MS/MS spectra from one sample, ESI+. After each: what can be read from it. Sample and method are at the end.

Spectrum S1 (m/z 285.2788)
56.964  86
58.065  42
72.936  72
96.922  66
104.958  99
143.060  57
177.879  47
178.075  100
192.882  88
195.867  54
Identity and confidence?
Low-mass fragments fit 58.065 C3H8N+. Eluted at 914 s.

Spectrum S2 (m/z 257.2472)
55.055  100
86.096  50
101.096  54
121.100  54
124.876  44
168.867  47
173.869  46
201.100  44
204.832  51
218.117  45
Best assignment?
Low-mass fragments fit 101.096 C6H13O+, 55.055 C4H7+. Eluted at 914 s.

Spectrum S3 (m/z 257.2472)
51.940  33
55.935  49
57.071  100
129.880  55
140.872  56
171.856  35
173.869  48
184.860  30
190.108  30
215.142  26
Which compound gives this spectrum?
Ion formula probably C16H33O2+. Much of the strong signal is not assigned to this ion. Eluted at 914 s.

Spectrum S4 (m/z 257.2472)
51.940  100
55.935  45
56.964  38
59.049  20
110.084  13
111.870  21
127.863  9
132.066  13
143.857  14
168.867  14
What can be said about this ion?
Ion formula probably C16H33O2+. A better scan would help confirm this. Much of the strong signal is not assigned to this ion. Eluted at 914 s.

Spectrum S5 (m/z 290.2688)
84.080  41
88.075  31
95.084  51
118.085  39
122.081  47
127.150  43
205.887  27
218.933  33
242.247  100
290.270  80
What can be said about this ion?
Ion formula probably C16H36NO3+. Eluted at 915 s.
Candidates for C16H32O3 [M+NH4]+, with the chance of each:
- 16-hydroxypalmitic acid, O=C(O)CCCCCCCCCCCCCCCO 24%
- hydroxyhexadecanoate, CCCCCCCCCCCCCCC(O)C(=O)O 10%
- 12-Hydroxyhexadecanoic acid, CCCCC(O)CCCCCCCCCCC(=O)O 5%
- something else 61%
Annotated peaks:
- 290.270 = C16H36NO3+ (precursor)
- 242.247 = C15H32NO+ (CH4O2 lost)
- 122.081 = C4H12NO3+
- 118.085 = C5H12NO2+
- 88.075 = C4H10NO+
- 84.080 = C5H10N+

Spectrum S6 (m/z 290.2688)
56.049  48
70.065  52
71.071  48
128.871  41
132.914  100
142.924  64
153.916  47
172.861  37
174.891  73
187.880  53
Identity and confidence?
Ion formula probably C16H36NO3+. Much of the strong signal is not assigned to this ion. Eluted at 915 s.

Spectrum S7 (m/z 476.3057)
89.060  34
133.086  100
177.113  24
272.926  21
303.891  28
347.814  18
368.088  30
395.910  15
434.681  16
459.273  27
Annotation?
Likely decaethylene glycol, OCCOCCOCCOCCOCCOCCOCCOCCOCCOCCO (C20H42O11, [M+NH4]+). Eluted at 915 s.

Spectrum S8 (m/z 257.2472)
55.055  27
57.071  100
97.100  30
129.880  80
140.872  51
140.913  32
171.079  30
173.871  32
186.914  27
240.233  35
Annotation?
Ion formula probably C16H33O2+. Much of the strong signal is not assigned to this ion. Eluted at 916 s.

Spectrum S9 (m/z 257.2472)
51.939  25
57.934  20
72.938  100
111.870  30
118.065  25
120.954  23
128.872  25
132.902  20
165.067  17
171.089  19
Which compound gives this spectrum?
Ion formula probably C16H33O2+. A better scan would help confirm this. Much of the strong signal is not assigned to this ion. Eluted at 916 s.

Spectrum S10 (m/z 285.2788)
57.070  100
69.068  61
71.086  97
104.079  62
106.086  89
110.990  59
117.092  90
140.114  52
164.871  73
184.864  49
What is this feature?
Low-mass fragments fit 57.070 C4H9+. Eluted at 916 s.

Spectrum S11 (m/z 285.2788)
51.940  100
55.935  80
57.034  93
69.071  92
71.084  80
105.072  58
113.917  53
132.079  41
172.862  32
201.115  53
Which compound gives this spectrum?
Ion C18H37O2+, likely [M+H]+ of C18H36O2; structure open. Much of the strong signal is not assigned to this ion. Eluted at 916 s.

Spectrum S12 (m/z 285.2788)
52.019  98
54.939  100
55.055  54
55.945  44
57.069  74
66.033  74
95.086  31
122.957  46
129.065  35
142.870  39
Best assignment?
Ion C18H37O2+, likely [M+H]+ of C18H36O2; structure open. Much of the strong signal is not assigned to this ion. Eluted at 916 s.

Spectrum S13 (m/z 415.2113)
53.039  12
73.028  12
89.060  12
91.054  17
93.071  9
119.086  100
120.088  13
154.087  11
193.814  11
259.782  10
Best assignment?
Ion C24H31O6+, likely [M+H]+ of C24H30O6; structure open. Eluted at 917 s.
Candidates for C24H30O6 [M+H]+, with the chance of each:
- Austinoneol, C=C1C2(C)CC3=C(C)C4(C=CC(=O)OC4(C)C)CCC3(C)C1(C(=O)OC)C(=O)C2O 13%
- CCc1ccc(C2OC3COC(c4ccc(CC)cc4)OC3C(C(O)CO)O2)cc1 3%
- something else 84%
Annotated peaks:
- 119.086 = C9H11+
- 91.054 = C7H7+
- 73.028 = C3H5O2+
- 53.039 = C4H5+

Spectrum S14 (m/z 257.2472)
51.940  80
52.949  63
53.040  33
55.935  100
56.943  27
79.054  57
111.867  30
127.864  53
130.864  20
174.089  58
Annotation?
Ion formula probably C16H33O2+. A better scan would help confirm this. Much of the strong signal is not assigned to this ion. Eluted at 917 s.

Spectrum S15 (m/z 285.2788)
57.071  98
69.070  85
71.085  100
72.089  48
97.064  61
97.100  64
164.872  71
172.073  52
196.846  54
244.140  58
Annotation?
Low-mass fragments fit 97.100 C7H13+, 71.085 C5H11+, 69.070 C5H9+. Eluted at 917 s.

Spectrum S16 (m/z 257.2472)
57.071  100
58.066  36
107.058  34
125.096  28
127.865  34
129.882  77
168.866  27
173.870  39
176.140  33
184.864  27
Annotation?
Ion formula probably C16H33O2+. Much of the strong signal is not assigned to this ion. Eluted at 918 s.

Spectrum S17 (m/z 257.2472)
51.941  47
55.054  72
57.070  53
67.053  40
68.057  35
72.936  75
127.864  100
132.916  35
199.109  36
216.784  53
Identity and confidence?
Ion formula probably C16H33O2+. Much of the strong signal is not assigned to this ion. Eluted at 918 s.

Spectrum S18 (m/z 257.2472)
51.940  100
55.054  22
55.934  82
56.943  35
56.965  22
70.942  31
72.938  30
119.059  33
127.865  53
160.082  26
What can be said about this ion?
Ion formula probably C16H33O2+. A better scan would help confirm this. Much of the strong signal is not assigned to this ion. Eluted at 918 s.

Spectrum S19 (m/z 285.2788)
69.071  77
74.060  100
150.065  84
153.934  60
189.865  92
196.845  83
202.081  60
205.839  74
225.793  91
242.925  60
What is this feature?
Ion formula probably C18H37O2+. Much of the strong signal is not assigned to this ion. Eluted at 918 s.

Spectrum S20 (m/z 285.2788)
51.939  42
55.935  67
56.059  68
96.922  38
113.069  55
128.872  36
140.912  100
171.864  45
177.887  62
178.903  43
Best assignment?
Ion formula probably C18H37O2+. Much of the strong signal is not assigned to this ion. Eluted at 919 s.

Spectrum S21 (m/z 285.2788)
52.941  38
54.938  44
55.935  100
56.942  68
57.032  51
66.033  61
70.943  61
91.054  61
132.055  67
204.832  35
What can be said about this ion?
Composition C18H37O2+; not identified further. A better scan would help confirm this. Much of the strong signal is not assigned to this ion. Eluted at 919 s.

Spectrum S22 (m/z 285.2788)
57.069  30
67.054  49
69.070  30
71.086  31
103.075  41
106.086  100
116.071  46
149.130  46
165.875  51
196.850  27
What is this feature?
Ion C18H37O2+, likely [M+H]+ of C18H36O2; structure open. Much of the strong signal is not assigned to this ion. Eluted at 919 s.

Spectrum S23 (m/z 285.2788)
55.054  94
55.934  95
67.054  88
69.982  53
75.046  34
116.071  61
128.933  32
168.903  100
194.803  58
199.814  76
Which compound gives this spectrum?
Ion formula probably C18H37O2+. Much of the strong signal is not assigned to this ion. Eluted at 919 s.

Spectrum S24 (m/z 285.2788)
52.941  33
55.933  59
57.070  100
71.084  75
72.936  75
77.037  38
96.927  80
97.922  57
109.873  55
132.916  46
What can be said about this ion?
Ion C18H37O2+, likely [M+H]+ of C18H36O2; structure open. Much of the strong signal is not assigned to this ion. Eluted at 920 s.

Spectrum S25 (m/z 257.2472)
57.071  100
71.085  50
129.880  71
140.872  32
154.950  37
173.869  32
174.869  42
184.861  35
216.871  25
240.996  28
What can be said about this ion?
Ion formula probably C16H33O2+. Much of the strong signal is not assigned to this ion. Eluted at 920 s.

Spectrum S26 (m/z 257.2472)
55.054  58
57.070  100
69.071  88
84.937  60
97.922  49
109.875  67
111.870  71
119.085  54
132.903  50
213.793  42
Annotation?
Ion C16H33O2+, likely [M+H]+ of C16H32O2; structure open. Much of the strong signal is not assigned to this ion. Eluted at 920 s.

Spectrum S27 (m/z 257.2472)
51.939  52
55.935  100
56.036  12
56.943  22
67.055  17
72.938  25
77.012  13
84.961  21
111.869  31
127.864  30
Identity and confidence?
Ion formula probably C16H33O2+. A better scan would help confirm this. Much of the strong signal is not assigned to this ion. Eluted at 920 s.

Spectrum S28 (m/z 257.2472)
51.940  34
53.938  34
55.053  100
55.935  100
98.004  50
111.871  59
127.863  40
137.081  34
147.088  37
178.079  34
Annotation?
Ion formula probably C16H33O2+. Much of the strong signal is not assigned to this ion. Eluted at 920 s.

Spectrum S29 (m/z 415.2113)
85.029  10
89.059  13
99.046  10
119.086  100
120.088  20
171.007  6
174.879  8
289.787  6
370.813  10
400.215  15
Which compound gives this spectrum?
Ion C24H31O6+, likely [M+H]+ of C24H30O6; structure open. Eluted at 920 s.
Annotated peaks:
- 119.086 = C9H11+

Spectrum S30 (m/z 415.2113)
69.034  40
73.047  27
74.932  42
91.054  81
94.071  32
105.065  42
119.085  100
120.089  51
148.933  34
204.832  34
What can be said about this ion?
Ion formula probably C24H31O6+. Much of the strong signal is not assigned to this ion. Eluted at 921 s.

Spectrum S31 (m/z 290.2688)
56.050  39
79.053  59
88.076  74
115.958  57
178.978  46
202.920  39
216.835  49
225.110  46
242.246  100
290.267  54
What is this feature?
Low-mass fragments fit 88.076 C4H10NO+, 56.050 C3H6N+. Eluted at 921 s.

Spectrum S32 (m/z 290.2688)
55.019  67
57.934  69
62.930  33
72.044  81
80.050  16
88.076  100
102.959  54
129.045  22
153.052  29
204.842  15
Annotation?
Ion C16H36NO3+, likely [M+H]+ of C16H35NO3; structure open. Eluted at 921 s.
Candidates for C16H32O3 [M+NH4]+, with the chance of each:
- 16-hydroxypalmitic acid, O=C(O)CCCCCCCCCCCCCCCO 15%
- something else 85%
Annotated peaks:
- 88.076 = C4H10NO+
- 80.050 = C5H6N+
- 72.044 = C3H6NO+
- 55.019 = C3H3O+

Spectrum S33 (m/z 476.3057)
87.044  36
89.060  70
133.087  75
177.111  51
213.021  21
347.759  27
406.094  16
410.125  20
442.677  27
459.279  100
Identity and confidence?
Likely decaethylene glycol, OCCOCCOCCOCCOCCOCCOCCOCCOCCOCCO (C20H42O11, [M+NH4]+). Class: Organooxygen compounds. Eluted at 921 s.
Candidates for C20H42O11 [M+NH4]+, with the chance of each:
- decaethylene glycol, OCCOCCOCCOCCOCCOCCOCCOCCOCCOCCO 85%
- something else 15%
Annotated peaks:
- 459.279 = C20H43O11+ (NH3 lost)
- 133.087 = C6H13O3+
- 89.060 = C4H9O2+
- 87.044 = C4H7O2+

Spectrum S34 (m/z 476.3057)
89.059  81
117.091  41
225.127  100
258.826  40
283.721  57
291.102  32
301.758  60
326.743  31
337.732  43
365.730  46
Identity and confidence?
Ion formula probably C20H46NO11+. A better scan would help confirm this. Much of the strong signal is not assigned to this ion. Eluted at 921 s.

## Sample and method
Acquired on: 6545 Q-TOF LC/MS
Method: Agilent 6545 Q-TOF LC/MS
Run type: blank
Study: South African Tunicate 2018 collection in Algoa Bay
